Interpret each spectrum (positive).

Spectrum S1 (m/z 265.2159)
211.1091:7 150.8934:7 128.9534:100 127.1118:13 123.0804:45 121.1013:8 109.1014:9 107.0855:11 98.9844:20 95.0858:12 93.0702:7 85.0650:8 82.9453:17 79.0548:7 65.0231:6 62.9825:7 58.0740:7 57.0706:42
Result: The ion is C17H29O2+. A better scan would help confirm this. Some main peaks are unassigned, so the spectrum may be mixed. Retention 5.9 min.

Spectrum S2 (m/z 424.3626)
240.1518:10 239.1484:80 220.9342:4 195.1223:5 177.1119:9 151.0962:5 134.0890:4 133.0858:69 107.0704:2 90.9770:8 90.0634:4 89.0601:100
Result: Main product ions: 239.1484 C10H23O6+, 195.1223 C8H19O5+, 151.0962 C6H15O4+. Likely Laureth-5, CCCCCCCCCCCCOCCOCCOCCOCCOCCO or a close isomer (C22H46O6, [M+NH4]+). Likely class: Organooxygen compounds. Retention 5.9 min.
Candidates for C22H46O6 [M+NH4]+, with the chance of each: Laureth-5, CCCCCCCCCCCCOCCOCCOCCOCCOCCO 49%; CCCCCCCCCCC(C)OCCOCCOCCOCCOCCO 17%; CCCCCCCCCC(CC)OCCOCCOCCOCCOCCO 9%; CCCCCCCC(CCCC)OCCOCCOCCOCCOCCO 4%; something else 21%

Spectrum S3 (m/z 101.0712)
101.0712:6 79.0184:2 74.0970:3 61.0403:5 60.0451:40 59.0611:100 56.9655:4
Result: Neutral losses: C2H2O to 59.0611. Main product ions: 60.0451 C2H6NO+, 59.0611 C2H7N2+. Tentative composition C4H9N2O+. Retention 5.9 min.

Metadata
Organism: Homo sapiens
Acquired on: Q Exactive
Material: blood plasma
Study: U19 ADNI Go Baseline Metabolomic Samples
